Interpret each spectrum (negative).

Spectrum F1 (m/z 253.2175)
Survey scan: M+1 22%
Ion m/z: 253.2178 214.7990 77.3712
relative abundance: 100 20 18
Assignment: The ion is C16H29O2-. This scan alone may not settle the call. tR 10.1 min. Collision energy 77.

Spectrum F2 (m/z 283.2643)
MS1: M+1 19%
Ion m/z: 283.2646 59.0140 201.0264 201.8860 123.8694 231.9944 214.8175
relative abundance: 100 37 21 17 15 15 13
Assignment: C18H35O2-; most likely C18H36O2 as [M-H]-. No structure assigned. tR 10.1 min. Collision energy 77.

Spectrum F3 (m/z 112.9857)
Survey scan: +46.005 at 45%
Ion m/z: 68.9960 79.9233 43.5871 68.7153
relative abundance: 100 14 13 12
label: [CF3- (loss of CO2)] - - -
Assignment: C2F3O2-; most likely C2HF3O2 as [M-H]-. No structure assigned. This scan alone may not settle the call. tR 10.1 min. Collision energy 77.
Ranked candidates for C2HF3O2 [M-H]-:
  Trifluoroacetic acid, O=C(O)C(F)(F)F: 27%
  2,2-difluoro-2-hydroxyacetyl fluoride, O=C(F)C(O)(F)F: 4%
  not listed: 69%

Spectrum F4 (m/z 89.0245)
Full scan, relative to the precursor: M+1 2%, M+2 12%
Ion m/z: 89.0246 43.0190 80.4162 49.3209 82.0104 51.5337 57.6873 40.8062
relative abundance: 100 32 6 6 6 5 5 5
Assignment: The ion is C3H5O3-. This scan alone may not settle the call. tR 10.1 min. Collision energy 77.

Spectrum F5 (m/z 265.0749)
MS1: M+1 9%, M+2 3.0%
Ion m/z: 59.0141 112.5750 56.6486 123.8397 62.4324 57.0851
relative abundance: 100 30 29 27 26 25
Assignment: Ion formula probably C10H17O6S-. Some main peaks are unassigned, so the spectrum may be mixed. tR 10.1 min. Collision energy 77.

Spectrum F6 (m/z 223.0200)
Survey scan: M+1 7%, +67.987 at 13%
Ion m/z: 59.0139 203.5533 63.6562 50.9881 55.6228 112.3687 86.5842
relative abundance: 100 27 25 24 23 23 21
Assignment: Probably not a sample metabolite as such: salt cluster ion, C6H9O6Na2-. This scan alone may not settle the call. tR 10.1 min. Collision energy 77.

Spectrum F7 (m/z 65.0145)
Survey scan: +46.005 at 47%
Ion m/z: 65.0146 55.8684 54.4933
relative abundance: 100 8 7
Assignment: The ion is C3HN2-. This scan alone may not settle the call. tR 10.2 min. Collision energy 77.

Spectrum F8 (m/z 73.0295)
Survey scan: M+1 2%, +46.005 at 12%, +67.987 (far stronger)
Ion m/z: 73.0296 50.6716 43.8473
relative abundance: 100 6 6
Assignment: Ion formula probably C3H5O2-. This scan alone may not settle the call. tR 10.2 min. Collision energy 77.

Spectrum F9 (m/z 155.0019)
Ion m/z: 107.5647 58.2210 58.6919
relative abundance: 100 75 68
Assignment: Ion formula probably C3H7O5S-. This scan alone may not settle the call. tR 10.2 min. Collision energy 77.

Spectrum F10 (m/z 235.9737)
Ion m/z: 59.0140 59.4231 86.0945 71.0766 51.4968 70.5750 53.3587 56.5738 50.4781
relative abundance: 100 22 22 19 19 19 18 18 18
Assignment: Likely inorganic or metal-containing ion. This scan alone may not settle the call. tR 10.2 min. Collision energy 77.

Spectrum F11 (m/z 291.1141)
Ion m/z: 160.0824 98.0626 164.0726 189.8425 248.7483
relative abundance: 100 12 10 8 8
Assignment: Ion formula probably C18H15N2O2-. Some main peaks are unassigned, so the spectrum may be mixed. tR 10.2 min. Collision energy 77.

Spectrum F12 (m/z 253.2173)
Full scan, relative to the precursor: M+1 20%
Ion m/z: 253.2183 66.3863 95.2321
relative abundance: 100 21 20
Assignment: The ion is C16H29O2-. This scan alone may not settle the call. tR 10.2 min. Collision energy 77.

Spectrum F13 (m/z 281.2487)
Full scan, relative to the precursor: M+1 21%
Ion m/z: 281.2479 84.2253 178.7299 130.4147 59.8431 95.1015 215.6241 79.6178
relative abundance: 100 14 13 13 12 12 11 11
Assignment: Ion formula probably C18H33O2-. This scan alone may not settle the call. tR 10.2 min. Collision energy 77.

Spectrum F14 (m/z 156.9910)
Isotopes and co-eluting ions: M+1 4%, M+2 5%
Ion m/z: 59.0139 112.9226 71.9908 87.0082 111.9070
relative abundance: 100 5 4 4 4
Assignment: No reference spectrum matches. No formula scored well. Losses from the precursor: H3PO4 to 59.0139. tR 10.2 min. Collision energy 77.

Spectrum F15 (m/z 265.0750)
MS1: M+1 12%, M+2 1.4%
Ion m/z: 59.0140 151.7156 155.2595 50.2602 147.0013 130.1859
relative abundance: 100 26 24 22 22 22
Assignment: The ion is C10H17O6S-. This scan alone may not settle the call. Some main peaks are unassigned, so the spectrum may be mixed. tR 10.2 min. Collision energy 77.

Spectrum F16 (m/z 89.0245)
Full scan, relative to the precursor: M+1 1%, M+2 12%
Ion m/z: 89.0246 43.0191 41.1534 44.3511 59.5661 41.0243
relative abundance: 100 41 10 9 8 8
label: [precursor] [C2H3O- (loss of CH2O2)] - - - -
Assignment: The ion is C3H5O3-. This scan alone may not settle the call. tR 10.2 min. Collision energy 77.

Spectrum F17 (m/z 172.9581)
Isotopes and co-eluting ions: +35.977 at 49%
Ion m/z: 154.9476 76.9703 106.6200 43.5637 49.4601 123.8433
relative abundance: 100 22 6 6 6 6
label: [C2H3O4S2- (loss of H2O)] [CHO2S- (loss of CH4O3S)] - - - -
Assignment: The ion is C2H5O5S2-. This scan alone may not settle the call. tR 10.2 min. Collision energy 77.

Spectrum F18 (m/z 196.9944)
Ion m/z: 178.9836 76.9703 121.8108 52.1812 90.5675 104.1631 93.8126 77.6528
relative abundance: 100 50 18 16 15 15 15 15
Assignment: Likely inorganic or metal-containing ion. This scan alone may not settle the call. tR 10.2 min. Collision energy 77.

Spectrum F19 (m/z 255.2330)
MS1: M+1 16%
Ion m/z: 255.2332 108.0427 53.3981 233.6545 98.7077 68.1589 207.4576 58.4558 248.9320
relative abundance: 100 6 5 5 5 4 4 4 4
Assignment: The ion is C16H31O2-. This scan alone may not settle the call. tR 10.2 min. Collision energy 77.

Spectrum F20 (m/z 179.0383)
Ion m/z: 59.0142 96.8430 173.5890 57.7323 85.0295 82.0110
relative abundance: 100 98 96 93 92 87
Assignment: C6H11O4S-; most likely C6H12O4S as [M-H]-. No structure assigned. Some main peaks are unassigned, so the spectrum may be mixed. The spectrum may be mixed. tR 10.2 min. Collision energy 77.

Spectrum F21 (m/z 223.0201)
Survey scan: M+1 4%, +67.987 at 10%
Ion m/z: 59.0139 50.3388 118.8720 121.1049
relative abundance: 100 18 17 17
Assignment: Probably not a sample metabolite as such: salt cluster ion, C6H9O6Na2-. This scan alone may not settle the call. tR 10.2 min. Collision energy 77.

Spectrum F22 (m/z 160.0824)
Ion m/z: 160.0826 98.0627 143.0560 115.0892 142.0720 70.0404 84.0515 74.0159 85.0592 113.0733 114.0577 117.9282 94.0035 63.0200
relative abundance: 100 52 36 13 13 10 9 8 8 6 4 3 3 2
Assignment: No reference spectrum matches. No formula scored well. Losses from the precursor: NH3 to 143.0560, H2O to 142.0720. tR 10.2 min. Collision energy 77.

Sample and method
Organism: Escherichia coli
MS platform: Thermo Orbitrap Exploris 240
Sample metadata: strain: clinical isolate; dose: 4x MIC; time: 2 h; material: bacterial cell pellet
Study: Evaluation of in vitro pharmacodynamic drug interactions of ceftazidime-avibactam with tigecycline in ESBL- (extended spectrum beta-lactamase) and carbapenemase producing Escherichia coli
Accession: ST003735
